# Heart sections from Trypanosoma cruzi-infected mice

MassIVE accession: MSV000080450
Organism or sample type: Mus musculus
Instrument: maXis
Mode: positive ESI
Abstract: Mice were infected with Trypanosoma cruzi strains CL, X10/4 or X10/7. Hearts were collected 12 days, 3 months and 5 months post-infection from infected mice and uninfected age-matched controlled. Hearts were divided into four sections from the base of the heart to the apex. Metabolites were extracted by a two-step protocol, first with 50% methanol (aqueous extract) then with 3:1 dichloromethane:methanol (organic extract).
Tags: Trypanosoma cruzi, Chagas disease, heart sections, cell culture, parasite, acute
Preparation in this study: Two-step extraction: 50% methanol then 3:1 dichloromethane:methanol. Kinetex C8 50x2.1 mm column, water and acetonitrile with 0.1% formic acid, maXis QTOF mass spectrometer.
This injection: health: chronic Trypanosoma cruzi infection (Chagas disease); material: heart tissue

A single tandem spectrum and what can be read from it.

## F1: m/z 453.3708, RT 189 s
210.1870 100 C13H24NO+
211.1902 19
81.0725 16
123.0562 13 C6H7N2O+
83.0873 12
95.0890 12
133.1053 11
192.1761 11 C13H22N+
227.2125 9 C13H27N2O+
135.1199 7
435.3552 7 C26H47N2O3+ (loss of H2O)
182.1890 7 C12H24N+
316.0861 6
111.0852 6
107.0903 5
418.3386 5
85.1041 5
165.1314 5
227.0403 5
93.0701 5 C7H9+
128.0790 5
207.1321 5 C8H19N2O4+
100.0775 4
114.0209 4
125.1007 4
136.0506 4
174.1420 4
197.1245 4
180.1779 4
124.9893 4
97.1003 4
116.0168 4
147.1085 4
175.1478 4
135.0670 4
193.1563 4
Best ion formula, uncertain: C26H49N2O4+. A better scan would help confirm this. (p = 0.83)
